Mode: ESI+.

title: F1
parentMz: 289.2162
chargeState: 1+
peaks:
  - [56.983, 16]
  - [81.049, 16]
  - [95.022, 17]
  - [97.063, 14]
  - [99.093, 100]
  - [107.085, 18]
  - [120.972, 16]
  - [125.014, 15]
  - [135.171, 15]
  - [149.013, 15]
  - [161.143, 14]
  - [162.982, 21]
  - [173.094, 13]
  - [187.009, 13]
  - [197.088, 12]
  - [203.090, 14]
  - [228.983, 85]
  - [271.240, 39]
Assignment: Tentative composition C19H29O2+. Some main peaks are unassigned, so the spectrum may be mixed. Retention time: 37.9 min.

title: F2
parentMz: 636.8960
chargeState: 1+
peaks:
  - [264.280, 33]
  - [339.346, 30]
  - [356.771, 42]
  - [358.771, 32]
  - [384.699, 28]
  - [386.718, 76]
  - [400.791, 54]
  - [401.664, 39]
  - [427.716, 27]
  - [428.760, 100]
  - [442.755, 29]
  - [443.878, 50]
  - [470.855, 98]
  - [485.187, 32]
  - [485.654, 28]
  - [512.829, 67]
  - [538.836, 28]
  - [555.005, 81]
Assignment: Likely inorganic or metal-containing ion. Confidence 0.65. Retention time: 37.9 min.

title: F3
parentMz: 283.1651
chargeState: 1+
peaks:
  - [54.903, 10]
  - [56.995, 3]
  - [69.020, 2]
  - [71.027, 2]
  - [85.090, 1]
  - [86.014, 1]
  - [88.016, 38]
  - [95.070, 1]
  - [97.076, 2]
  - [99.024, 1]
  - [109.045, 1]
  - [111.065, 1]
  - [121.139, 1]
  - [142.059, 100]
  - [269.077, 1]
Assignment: Tentative composition C14H23N2O4+. A better scan would help confirm this. Some main peaks are unassigned, so the spectrum may be mixed. Retention time: 37.9 min.

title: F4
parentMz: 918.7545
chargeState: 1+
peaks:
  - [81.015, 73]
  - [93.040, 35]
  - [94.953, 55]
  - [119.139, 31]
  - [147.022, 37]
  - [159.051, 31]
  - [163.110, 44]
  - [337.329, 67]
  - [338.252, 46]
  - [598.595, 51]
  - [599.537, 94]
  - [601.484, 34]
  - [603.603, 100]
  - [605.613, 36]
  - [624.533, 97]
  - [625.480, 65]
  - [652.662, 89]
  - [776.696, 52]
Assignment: The ion is C59H100NO6+. Retention time: 37.9 min.

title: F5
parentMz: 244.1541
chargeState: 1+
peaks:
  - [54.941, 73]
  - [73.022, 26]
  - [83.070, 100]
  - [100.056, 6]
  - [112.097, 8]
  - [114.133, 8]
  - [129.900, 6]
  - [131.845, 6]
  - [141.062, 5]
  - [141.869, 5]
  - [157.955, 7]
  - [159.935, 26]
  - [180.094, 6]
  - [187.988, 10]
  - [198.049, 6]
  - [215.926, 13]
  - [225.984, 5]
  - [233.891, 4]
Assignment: Tentative composition C12H22NO4+. A better scan would help confirm this. Some main peaks are unassigned, so the spectrum may be mixed. Retention time: 37.9 min.

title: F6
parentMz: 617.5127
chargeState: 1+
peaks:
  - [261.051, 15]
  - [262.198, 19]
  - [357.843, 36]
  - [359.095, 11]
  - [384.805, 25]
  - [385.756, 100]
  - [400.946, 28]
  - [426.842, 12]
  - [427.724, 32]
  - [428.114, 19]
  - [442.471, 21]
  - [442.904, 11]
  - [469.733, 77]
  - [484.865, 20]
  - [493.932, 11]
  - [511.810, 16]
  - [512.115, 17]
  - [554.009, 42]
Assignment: Likely inorganic or metal-containing ion. Confidence 0.65. Retention time: 37.9 min.

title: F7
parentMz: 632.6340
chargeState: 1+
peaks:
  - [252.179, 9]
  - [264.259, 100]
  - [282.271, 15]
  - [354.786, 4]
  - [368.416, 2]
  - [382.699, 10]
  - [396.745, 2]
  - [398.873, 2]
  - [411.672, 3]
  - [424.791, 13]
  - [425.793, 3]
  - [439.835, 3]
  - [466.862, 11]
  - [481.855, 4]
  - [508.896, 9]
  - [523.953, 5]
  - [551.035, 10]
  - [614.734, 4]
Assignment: Tentative composition C42H82NO2+. A better scan would help confirm this. Some main peaks are unassigned, so the spectrum may be mixed. Retention time: 37.8 min.

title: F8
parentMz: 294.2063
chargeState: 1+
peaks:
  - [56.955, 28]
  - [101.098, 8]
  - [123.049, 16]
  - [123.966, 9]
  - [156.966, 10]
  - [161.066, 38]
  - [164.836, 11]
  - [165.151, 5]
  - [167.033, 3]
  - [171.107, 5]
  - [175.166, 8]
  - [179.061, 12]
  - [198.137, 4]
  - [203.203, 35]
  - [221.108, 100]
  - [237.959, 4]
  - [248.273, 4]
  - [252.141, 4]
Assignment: Tentative composition C17H28NO3+. Some main peaks are unassigned, so the spectrum may be mixed. Retention time: 37.9 min.

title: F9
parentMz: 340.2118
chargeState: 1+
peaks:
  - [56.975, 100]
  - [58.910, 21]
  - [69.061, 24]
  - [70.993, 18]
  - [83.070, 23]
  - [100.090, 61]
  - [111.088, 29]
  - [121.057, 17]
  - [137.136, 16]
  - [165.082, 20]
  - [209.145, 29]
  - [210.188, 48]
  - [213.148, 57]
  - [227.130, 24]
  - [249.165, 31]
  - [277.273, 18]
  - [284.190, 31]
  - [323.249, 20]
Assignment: Tentative composition C18H30NO5+. Retention time: 37.9 min.

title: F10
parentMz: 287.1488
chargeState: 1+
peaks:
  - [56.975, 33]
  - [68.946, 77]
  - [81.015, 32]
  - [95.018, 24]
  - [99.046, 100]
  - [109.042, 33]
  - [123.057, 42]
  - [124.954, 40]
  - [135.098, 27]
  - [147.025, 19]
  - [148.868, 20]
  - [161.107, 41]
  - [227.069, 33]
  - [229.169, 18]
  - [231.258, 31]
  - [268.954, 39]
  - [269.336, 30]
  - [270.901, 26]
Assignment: Not annotated. Retention time: 37.9 min.

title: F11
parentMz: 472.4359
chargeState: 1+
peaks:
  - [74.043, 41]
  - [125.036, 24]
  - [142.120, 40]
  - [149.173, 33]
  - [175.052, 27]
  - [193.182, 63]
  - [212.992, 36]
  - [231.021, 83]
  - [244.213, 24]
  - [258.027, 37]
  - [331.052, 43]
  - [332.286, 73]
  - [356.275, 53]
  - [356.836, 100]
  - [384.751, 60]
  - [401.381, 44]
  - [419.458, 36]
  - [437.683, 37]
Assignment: Tentative composition C28H58NO4+. Some main peaks are unassigned, so the spectrum may be mixed. Retention time: 37.9 min.

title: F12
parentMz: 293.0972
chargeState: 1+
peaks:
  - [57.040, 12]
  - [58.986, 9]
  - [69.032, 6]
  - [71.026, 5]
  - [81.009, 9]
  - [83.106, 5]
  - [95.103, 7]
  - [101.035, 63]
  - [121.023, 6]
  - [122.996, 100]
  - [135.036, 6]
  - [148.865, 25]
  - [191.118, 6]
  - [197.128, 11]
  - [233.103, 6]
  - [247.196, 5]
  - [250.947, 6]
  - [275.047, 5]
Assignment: The ion is C19H14FO2+. A better scan would help confirm this. Some main peaks are unassigned, so the spectrum may be mixed. Retention time: 37.9 min.

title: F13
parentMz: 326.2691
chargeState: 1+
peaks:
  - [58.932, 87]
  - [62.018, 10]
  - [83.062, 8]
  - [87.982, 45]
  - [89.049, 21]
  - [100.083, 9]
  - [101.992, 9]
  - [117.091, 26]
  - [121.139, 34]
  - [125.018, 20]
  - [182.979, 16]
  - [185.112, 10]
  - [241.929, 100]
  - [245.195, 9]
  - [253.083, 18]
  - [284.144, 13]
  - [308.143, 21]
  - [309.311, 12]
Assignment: Tentative composition C19H36NO3+. Some main peaks are unassigned, so the spectrum may be mixed. Retention time: 37.9 min.

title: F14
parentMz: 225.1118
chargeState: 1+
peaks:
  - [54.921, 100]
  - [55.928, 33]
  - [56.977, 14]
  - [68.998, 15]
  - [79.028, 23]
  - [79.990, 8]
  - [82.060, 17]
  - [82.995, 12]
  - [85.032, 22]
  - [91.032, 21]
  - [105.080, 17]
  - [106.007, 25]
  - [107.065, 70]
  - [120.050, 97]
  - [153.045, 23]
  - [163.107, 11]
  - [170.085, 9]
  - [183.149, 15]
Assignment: The ion is C12H17O4+. A better scan would help confirm this. Some main peaks are unassigned, so the spectrum may be mixed. Retention time: 37.8 min.

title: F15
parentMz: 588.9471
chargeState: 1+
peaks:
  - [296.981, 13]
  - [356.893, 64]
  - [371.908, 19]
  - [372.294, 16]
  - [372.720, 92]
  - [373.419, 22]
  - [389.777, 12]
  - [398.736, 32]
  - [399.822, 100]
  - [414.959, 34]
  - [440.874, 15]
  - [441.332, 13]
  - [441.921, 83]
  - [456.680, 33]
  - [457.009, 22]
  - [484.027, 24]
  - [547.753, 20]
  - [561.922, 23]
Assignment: Likely inorganic or metal-containing ion. Confidence 0.65. Retention time: 37.9 min.

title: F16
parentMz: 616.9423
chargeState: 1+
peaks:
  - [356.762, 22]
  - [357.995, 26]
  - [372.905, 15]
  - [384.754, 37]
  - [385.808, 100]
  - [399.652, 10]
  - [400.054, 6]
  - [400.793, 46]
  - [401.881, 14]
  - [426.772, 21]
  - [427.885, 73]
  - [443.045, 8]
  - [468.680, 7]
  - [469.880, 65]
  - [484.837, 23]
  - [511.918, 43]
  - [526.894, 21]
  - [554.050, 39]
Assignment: Likely inorganic or metal-containing ion. Confidence 0.65. Retention time: 37.9 min.

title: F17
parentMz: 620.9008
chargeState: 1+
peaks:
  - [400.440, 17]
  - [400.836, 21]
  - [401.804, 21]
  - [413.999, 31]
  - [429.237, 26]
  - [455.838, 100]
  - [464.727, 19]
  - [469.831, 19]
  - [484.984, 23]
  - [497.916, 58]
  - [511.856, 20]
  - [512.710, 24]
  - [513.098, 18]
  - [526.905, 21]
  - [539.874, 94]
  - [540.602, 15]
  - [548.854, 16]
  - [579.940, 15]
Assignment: Likely inorganic or metal-containing ion. Confidence 0.65. Retention time: 37.8 min.

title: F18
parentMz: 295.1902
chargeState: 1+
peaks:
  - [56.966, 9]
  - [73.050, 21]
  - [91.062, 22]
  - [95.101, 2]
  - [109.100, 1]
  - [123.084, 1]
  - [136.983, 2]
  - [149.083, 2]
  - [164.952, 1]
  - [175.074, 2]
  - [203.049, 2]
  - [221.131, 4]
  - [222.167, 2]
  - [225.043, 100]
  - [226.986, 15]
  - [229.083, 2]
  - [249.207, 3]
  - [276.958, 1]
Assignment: Likely siloxane background ion. A better scan would help confirm this. Confidence 0.93. Retention time: 37.9 min.

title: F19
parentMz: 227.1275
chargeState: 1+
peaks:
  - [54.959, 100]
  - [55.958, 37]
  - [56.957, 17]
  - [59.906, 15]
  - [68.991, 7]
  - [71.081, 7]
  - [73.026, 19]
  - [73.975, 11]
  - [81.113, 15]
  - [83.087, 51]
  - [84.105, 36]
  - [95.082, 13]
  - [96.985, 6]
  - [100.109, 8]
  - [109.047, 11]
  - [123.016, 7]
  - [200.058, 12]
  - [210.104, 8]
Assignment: The ion is C12H19O4+. A better scan would help confirm this. Some main peaks are unassigned, so the spectrum may be mixed. Retention time: 37.8 min.

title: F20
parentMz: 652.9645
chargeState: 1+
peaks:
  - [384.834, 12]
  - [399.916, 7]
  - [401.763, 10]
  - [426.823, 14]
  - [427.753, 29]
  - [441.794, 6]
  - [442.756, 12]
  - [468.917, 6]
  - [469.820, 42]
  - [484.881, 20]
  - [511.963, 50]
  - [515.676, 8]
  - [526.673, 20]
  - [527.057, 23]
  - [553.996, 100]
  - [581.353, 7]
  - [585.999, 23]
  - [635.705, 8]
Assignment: Likely inorganic or metal-containing ion. Confidence 0.65. Retention time: 37.9 min.

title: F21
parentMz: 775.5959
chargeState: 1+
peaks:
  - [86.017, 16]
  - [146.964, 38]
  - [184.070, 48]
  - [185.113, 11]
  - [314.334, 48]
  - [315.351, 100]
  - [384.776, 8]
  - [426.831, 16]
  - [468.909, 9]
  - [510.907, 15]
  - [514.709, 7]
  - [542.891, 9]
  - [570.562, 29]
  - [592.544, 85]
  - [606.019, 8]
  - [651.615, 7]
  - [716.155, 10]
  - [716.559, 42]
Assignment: Tentative composition C42H84N2O8P+. Retention time: 37.9 min.

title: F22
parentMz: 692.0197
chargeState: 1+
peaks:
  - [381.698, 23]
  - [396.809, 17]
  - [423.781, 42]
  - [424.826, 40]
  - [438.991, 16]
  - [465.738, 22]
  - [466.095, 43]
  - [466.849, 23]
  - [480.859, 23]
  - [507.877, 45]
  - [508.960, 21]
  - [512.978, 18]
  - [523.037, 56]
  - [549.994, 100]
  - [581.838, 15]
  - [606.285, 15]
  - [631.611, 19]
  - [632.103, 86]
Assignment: Likely inorganic or metal-containing ion. Confidence 0.65. Retention time: 37.9 min.

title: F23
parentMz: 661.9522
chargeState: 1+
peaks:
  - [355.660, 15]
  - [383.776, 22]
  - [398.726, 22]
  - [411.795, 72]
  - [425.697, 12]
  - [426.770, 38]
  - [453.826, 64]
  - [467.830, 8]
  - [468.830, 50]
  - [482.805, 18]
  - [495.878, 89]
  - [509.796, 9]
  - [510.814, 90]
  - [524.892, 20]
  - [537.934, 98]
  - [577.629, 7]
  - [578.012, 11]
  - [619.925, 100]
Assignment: Likely inorganic or metal-containing ion. Confidence 0.65. Retention time: 37.9 min.

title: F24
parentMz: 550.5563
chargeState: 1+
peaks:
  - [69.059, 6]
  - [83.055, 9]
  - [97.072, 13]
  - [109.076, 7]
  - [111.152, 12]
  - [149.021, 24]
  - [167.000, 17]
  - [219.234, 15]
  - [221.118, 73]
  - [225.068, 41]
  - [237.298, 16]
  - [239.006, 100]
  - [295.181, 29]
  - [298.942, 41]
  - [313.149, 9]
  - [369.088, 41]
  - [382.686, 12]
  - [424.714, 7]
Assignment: Likely siloxane background ion. A better scan would help confirm this. Confidence 0.93. Retention time: 37.9 min.

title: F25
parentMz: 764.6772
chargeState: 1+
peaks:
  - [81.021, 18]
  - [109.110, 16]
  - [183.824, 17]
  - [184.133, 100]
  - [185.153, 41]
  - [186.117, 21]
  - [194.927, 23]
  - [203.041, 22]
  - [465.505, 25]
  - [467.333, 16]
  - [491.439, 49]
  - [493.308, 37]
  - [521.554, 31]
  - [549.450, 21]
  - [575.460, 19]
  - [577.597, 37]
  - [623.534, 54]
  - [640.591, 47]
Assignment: Tentative composition C47H90NO6+. Retention time: 37.9 min.

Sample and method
Species: Homo sapiens
Acquired on: Orbitrap Eclipse
Material: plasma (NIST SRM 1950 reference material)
Method: MS/MS in quadrupole linear ion trap
Dataset: Maximizing MS/MS Acquisition for Lipidomics Using Capillary Separation and Orbitrap Tribrid Mass Spectrometer
